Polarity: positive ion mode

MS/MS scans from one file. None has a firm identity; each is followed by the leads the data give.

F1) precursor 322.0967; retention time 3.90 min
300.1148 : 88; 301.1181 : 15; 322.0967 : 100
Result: Tentative composition C17H18NNaO2P+. This ion alone may not settle the call. Much of the strong signal is not assigned to this ion.

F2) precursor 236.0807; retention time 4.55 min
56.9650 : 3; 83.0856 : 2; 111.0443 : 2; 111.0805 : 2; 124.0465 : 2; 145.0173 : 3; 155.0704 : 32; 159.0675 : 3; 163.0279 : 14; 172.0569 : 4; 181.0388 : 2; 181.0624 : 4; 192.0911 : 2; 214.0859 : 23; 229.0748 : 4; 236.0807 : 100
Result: No confident match or formula.

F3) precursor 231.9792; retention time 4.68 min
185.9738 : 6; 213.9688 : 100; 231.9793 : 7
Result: Tentative composition C8H9BrNO2+. The selected precursor is its M+2 isotope peak.

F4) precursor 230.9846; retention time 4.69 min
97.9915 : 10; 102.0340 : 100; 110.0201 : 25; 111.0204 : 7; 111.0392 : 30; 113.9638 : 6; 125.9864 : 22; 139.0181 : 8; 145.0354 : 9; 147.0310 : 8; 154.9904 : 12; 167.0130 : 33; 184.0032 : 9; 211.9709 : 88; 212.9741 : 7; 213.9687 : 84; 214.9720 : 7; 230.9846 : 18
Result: Ion formula C8H9BrNO2+; adduct and structure open. The selected precursor is its M+1 isotope peak.

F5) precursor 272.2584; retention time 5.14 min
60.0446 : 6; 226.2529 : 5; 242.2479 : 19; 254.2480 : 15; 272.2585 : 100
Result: Likely formula C16H33NO2 ([M+H]+, ion C16H34NO2+).
Assigned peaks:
  60.0446 C2H6NO+
  226.2529 C15H32N+ (CH2O2 lost)
  242.2479 C15H32NO+ (CH2O lost)
  254.2480 C16H32NO+ (H2O lost)
  272.2585 precursor

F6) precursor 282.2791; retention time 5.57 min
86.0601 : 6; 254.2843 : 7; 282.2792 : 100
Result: Likely formula C18H35NO ([M+H]+, ion C18H36NO+).
Assigned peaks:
  86.0601 C4H8NO+ (C14H28 lost)
  254.2843 C17H36N+ (CO lost)
  282.2792 precursor

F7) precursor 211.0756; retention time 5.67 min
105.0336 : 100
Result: Ion formula C14H11O2+; adduct and structure open.
Structure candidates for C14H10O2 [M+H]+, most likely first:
  0.11 Benzil, O=C(C(=O)c1ccccc1)c1ccccc1
  0.89 other
Assigned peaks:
  105.0336 C7H5O+ (C7H6O lost)

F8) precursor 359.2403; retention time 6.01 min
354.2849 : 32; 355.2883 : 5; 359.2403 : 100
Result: Ion formula C17H36NaO6+; adduct and structure open. This ion alone may not settle the call.

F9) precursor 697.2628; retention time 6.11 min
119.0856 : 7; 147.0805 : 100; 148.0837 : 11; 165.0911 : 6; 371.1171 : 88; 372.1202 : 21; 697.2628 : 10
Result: Tentative composition C44H43O4P2+. A better scan would help confirm this.

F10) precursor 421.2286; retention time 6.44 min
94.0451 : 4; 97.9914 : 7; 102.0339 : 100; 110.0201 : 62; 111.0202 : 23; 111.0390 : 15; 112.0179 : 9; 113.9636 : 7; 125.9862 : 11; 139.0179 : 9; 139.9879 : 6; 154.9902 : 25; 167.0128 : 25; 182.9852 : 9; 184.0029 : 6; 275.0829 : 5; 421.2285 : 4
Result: Ion formula C27H34O2P+; adduct and structure open. A better scan would help confirm this. Much of the strong signal is not assigned to this ion.

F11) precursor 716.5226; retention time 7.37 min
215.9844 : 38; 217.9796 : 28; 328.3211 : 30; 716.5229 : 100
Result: Ion formula C39H75NO8P+; adduct and structure open. A better scan would help confirm this.

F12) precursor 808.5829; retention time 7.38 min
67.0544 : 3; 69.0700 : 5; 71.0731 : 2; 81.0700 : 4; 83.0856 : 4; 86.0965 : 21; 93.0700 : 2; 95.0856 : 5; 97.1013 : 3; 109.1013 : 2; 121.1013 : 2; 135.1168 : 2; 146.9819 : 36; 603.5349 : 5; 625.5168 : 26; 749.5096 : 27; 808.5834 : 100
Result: Likely formula C44H84NO8P ([M+Na]+, ion C44H84NNaO8P+). Likely class: Glycerophospholipids.
Assigned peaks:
  67.0544 C5H7+
  69.0700 C5H9+
  81.0700 C6H9+
  83.0856 C6H11+
  86.0965 C5H12N+
  93.0700 C7H9+
  95.0856 C7H11+
  97.1013 C7H13+
  109.1013 C8H13+
  121.1013 C9H13+
  135.1168 C10H15+
  146.9819 C2H5NaO4P+
  749.5096 C41H75NaO8P+ (C3H9N lost)
  808.5834 precursor

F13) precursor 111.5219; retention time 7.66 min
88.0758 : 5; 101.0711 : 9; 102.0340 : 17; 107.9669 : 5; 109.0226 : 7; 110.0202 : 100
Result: No annotation.

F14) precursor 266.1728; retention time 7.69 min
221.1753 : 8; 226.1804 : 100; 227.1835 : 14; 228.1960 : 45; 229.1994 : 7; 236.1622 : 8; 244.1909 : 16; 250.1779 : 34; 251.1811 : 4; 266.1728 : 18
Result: Ion formula C13H25NNaO3+; adduct and structure open. This ion alone may not settle the call.

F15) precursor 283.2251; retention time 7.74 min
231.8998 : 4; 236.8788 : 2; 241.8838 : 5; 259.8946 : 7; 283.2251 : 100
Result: Ion formula C20H28N+; adduct and structure open. The selected precursor is its M+1 isotope peak.
